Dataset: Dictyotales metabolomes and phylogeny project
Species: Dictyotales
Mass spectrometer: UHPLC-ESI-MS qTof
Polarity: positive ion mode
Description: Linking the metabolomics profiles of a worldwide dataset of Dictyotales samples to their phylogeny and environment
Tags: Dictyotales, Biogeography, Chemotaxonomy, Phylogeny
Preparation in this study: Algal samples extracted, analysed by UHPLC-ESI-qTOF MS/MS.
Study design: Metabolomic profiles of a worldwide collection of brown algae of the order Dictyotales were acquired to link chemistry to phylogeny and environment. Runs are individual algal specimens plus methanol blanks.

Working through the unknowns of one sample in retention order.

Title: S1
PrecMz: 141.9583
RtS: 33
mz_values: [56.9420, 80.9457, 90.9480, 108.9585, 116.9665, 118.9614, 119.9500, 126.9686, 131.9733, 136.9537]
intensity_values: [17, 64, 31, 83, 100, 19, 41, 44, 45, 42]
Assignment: Likely inorganic or metal-containing ion. A better scan would help confirm this. Confidence 0.78.

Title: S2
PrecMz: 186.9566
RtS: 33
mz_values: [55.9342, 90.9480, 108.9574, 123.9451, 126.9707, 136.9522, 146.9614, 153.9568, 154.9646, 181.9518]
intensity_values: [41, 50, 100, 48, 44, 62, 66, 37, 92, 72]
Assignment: Likely inorganic or metal-containing ion. Confidence 0.80.

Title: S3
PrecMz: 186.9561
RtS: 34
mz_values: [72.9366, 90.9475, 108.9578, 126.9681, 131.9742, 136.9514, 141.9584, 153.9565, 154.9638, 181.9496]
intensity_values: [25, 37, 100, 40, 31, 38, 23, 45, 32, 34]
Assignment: Likely inorganic or metal-containing ion. Confidence 0.80.

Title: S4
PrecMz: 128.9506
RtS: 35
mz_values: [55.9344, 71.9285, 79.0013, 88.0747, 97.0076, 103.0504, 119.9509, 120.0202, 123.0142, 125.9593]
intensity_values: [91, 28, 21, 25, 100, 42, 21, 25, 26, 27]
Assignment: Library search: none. No confident formula.

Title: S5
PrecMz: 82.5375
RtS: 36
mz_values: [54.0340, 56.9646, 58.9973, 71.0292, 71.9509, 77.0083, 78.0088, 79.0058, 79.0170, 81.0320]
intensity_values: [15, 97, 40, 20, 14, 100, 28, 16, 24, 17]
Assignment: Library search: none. No confident formula.

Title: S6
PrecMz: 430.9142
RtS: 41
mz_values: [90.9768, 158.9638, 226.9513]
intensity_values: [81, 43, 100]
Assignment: Likely inorganic or metal-containing ion. Confidence 0.80.

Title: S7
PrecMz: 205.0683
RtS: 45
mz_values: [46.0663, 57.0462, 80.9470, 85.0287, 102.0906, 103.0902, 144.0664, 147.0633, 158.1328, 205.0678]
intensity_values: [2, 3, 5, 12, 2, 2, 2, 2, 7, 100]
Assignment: Tentative composition C6H14NaO6+. A better scan would help confirm this.

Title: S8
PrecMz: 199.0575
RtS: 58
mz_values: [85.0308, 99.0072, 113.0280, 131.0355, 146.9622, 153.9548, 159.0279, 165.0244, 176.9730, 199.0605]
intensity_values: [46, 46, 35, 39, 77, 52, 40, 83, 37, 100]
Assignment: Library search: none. No confident formula.

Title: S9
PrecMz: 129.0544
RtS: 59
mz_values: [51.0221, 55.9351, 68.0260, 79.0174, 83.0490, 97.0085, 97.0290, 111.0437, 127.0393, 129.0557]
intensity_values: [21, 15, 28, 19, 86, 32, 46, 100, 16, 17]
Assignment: Likely formula C6H8O3 ([M+H]+, ion C6H9O3+). Confidence 0.84.
Peak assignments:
  129.0557 C6H9O3+ precursor
  111.0437 C6H7O2+ (H2O lost)
  97.0290 C5H5O2+ (CH4O lost)
  83.0490 C5H7O+ (CH2O2 lost)
  79.0174 C5H3O+ (CH6O2 lost)
  51.0221 C4H3+ (C2H6O3 lost)

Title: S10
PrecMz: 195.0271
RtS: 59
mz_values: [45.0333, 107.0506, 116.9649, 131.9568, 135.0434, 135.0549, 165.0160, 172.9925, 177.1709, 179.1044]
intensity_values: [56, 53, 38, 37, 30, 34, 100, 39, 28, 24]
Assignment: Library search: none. No confident formula. Neutral losses: CH2O to 165.0160. Low-mass fragments fit 45.0333 C2H5O+.

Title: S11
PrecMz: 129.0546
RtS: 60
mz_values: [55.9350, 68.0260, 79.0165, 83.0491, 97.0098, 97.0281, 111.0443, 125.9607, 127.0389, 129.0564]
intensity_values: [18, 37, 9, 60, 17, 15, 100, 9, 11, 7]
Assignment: Likely formula C6H8O3 ([M+H]+, ion C6H9O3+). A better scan would help confirm this. Confidence 0.71.
Peak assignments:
  111.0443 C6H7O2+ (H2O lost)
  97.0281 C5H5O2+ (CH4O lost)
  83.0491 C5H7O+ (CH2O2 lost)

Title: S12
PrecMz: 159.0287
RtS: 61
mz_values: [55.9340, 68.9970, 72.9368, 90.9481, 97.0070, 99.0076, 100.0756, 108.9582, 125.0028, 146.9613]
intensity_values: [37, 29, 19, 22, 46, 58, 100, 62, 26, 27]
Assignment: Tentative composition C6H7O5+. This spectrum alone may not be enough to confirm it. Much of the strong signal is not assigned to this ion.

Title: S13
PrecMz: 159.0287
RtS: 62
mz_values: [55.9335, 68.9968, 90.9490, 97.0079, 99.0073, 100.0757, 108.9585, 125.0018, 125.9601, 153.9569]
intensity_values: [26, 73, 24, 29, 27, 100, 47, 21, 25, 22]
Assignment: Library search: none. No confident formula. Neutral losses: C2H4O2 to 99.0073. Low-mass fragments fit 99.0073 C4H3O3+.

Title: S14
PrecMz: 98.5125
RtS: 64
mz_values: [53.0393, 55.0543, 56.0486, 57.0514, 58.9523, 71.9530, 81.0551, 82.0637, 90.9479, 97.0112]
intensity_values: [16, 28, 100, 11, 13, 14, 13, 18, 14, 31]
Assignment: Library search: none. No confident formula.

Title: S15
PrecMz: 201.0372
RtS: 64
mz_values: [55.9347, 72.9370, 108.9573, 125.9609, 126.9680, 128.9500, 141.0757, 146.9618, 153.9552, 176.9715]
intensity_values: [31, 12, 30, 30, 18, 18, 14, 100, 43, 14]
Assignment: Likely inorganic or metal-containing ion. Confidence 0.80.

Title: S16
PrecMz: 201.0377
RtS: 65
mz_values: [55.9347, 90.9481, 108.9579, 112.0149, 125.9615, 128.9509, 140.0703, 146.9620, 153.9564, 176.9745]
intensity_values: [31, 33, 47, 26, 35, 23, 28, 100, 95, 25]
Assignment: Likely inorganic or metal-containing ion. Confidence 0.80.

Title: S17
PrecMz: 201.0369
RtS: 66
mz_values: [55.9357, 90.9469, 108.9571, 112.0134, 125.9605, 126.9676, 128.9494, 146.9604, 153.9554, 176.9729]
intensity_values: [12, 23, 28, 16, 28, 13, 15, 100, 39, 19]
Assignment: Likely inorganic or metal-containing ion. Confidence 0.80.

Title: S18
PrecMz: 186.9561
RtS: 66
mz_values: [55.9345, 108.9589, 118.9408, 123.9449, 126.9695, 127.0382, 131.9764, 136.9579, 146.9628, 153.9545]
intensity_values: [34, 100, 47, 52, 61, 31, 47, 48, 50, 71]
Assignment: Likely inorganic or metal-containing ion. A better scan would help confirm this. Confidence 0.78.

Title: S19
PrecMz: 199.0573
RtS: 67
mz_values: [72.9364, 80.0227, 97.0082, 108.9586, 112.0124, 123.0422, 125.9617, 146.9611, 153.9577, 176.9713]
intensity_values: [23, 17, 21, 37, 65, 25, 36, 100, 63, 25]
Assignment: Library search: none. No confident formula.

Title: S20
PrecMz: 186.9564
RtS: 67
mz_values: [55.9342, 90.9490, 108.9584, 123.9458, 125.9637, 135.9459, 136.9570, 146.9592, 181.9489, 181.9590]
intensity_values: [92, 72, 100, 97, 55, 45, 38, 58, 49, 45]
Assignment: Likely inorganic or metal-containing ion. A better scan would help confirm this. Confidence 0.78.

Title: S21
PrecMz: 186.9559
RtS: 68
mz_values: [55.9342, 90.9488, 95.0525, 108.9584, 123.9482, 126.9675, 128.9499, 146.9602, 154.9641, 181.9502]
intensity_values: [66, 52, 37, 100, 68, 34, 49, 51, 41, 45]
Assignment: Likely inorganic or metal-containing ion. Confidence 0.80.

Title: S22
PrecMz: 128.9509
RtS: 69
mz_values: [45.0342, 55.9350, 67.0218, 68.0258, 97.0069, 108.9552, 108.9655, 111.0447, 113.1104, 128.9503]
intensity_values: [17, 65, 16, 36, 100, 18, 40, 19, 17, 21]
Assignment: Tentative composition C2H3Cl2O2+. A better scan would help confirm this. Much of the strong signal is not assigned to this ion.

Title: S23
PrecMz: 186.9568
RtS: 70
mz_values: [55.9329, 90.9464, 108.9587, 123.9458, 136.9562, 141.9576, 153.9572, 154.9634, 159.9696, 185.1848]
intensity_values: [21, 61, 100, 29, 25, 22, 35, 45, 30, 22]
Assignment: Likely inorganic or metal-containing ion. A better scan would help confirm this. Confidence 0.78.

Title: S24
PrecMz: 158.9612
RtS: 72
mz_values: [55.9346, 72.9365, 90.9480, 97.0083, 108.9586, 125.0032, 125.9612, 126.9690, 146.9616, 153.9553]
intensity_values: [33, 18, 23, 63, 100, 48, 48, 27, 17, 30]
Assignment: Likely inorganic or metal-containing ion. Confidence 0.80.

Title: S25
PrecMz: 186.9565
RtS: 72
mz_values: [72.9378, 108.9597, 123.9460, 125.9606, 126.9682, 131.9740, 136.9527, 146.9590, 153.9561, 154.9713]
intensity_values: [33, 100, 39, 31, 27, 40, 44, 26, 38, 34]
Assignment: Likely inorganic or metal-containing ion. Confidence 0.80.

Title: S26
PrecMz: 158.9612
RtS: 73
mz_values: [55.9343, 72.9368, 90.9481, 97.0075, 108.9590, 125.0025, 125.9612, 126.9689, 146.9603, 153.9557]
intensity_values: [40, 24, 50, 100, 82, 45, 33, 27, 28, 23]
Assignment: Likely inorganic or metal-containing ion. Confidence 0.80.

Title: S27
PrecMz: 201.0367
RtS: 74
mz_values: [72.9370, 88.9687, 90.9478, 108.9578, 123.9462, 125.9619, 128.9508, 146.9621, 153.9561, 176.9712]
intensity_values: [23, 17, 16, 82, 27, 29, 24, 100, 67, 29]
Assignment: Likely inorganic or metal-containing ion. Confidence 0.80.

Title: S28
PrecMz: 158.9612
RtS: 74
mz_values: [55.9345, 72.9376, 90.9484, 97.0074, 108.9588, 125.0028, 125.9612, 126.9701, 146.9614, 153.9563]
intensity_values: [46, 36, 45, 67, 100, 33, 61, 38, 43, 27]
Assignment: Likely inorganic or metal-containing ion. Confidence 0.80.

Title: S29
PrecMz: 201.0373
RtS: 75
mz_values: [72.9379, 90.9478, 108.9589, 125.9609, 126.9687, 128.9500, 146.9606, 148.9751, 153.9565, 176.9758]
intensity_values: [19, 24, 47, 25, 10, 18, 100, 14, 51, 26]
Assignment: Likely inorganic or metal-containing ion. Confidence 0.80.

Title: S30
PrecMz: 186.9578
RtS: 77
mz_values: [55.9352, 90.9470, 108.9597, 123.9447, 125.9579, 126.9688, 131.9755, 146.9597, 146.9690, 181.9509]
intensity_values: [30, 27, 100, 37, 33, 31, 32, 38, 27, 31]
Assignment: Likely inorganic or metal-containing ion. Confidence 0.80.

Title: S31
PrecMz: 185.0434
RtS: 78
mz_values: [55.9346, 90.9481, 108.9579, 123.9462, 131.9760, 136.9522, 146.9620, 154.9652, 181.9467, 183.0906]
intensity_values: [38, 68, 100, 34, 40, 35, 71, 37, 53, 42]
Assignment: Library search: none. No confident formula.

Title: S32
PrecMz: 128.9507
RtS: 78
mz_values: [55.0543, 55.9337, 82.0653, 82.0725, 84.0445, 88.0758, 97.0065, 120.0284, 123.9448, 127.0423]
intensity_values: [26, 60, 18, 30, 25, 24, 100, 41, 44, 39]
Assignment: Tentative composition C2H3Cl2O2+. A better scan would help confirm this. Much of the strong signal is not assigned to this ion.

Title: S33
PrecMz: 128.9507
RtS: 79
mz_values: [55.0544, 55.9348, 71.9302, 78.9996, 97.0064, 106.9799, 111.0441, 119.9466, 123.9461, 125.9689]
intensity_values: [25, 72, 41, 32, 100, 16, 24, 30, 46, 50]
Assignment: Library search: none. No confident formula.

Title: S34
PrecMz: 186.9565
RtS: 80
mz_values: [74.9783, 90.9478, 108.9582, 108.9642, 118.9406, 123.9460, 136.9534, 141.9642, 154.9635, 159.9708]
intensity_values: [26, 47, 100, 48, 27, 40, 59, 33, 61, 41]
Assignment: Likely inorganic or metal-containing ion. A better scan would help confirm this. Confidence 0.78.
